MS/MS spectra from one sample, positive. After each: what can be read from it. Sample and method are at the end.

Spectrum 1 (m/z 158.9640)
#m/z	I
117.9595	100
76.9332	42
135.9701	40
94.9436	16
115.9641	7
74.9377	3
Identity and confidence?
Likely inorganic or metal-containing ion. tR 711 s.

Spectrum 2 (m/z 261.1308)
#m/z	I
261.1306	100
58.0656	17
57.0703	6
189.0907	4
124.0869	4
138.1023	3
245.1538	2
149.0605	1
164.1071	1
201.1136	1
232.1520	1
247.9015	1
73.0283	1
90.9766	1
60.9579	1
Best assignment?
Ion formula probably C10H22NaO6+. This ion alone may not settle the call. tR 707 s.

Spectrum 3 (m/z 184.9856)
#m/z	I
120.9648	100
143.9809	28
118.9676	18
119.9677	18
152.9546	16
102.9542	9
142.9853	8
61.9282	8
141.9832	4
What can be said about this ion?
Likely inorganic or metal-containing ion. tR 702 s.

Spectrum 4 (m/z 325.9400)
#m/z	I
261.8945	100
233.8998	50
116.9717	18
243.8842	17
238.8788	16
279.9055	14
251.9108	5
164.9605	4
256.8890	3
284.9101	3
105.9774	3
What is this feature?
Likely inorganic or metal-containing ion. tR 702 s.

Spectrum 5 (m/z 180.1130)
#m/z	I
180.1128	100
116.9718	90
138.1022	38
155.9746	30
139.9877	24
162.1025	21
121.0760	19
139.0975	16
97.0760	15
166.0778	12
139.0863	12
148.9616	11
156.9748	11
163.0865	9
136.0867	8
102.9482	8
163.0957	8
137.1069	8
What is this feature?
Ion formula probably C9H14N3O+. tR 708 s.

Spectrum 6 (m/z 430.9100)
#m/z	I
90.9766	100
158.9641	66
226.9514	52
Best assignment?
Likely inorganic or metal-containing ion. tR 709 s.

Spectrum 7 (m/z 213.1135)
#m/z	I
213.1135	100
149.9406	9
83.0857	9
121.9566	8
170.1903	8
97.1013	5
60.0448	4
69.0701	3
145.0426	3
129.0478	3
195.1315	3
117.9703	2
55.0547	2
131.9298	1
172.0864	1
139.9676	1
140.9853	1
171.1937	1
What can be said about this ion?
Likely inorganic or metal-containing ion. A better scan would help confirm this. tR 710 s.

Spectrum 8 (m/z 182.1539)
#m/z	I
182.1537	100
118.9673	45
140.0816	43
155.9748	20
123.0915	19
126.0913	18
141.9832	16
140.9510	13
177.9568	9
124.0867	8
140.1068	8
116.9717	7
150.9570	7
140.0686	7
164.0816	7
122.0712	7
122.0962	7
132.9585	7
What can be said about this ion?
Ion formula probably C11H20NO+. This ion alone may not settle the call. tR 707 s.

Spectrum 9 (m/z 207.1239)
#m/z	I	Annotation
115.9640	100
165.1135	95	C8H13N4+ loss of C2H2O
166.0974	47	C8H12N3O+ loss of C2H3N
124.0870	42	C6H10N3+ loss of C4H5NO
133.9745	39
148.0867	30	C8H10N3+ loss of C2H5NO
207.1263	23	C10H15N4O+ precursor
83.0605	16	C4H7N2+
184.0018	11
165.0770	10	C7H9N4O+ loss of C3H6
116.9717	7
84.0444	6	C4H6NO+
165.9911	6
125.0710	4
Identity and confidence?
The ion is C10H15N4O+. tR 703 s.

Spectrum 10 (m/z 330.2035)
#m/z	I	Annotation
207.1240	100	C10H15N4O+
124.0869	95	C6H10N3+
165.1134	82	C8H13N4+
166.0977	21	C8H12N3O+
148.0869	13	C8H10N3+
83.0604	12	C4H7N2+
230.1402	9	C12H16N5+
208.1270	5
125.0708	4	C6H9N2O+
266.8726	4
Which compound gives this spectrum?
Ion formula probably C16H24N7O+. This ion alone may not settle the call. tR 709 s.

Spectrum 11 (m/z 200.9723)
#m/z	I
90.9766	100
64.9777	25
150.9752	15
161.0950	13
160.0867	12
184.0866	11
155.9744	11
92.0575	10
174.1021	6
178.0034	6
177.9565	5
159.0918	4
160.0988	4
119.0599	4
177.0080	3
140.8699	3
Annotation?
Likely inorganic or metal-containing ion. A better scan would help confirm this. tR 707 s.

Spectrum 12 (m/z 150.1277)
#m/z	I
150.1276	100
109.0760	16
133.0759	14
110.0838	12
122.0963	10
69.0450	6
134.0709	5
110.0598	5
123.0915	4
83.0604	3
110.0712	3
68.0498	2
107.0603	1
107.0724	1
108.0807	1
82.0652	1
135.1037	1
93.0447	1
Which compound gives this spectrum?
The ion is C10H16N+. tR 707 s.

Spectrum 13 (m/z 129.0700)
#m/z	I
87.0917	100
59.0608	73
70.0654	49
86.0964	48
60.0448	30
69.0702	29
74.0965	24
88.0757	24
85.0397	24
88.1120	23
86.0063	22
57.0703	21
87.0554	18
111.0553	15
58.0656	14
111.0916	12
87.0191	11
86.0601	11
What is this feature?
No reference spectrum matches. Formula: undetermined. tR 706 s.

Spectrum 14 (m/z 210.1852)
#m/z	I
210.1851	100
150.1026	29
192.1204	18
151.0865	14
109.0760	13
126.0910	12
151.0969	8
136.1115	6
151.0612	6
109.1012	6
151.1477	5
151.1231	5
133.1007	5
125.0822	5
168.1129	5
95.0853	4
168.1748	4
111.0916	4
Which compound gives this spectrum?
Ion formula probably C13H24NO+. A better scan would help confirm this. tR 707 s.

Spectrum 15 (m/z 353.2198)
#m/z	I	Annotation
230.1400	100	C12H16N5+
124.0870	25	C6H10N3+
148.0867	17	C8H10N3+
231.1440	6
83.0606	5	C4H7N2+
254.1396	3
Annotation?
Ion formula probably C18H25N8+. This ion alone may not settle the call. tR 710 s.

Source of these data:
Organism or sample type: Homo sapiens
Instrument: Q Exactive
Preparation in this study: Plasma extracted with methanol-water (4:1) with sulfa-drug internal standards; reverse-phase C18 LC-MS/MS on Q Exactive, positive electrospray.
Time: Visit2
Extract: methanol-water (4:1)
Sampling clock time: 17:20
Clinical group: sleep deprivation
Method: C18 positive mode Q Exactive
Material: blood plasma
Study: ONR Primary - Human-Plasma
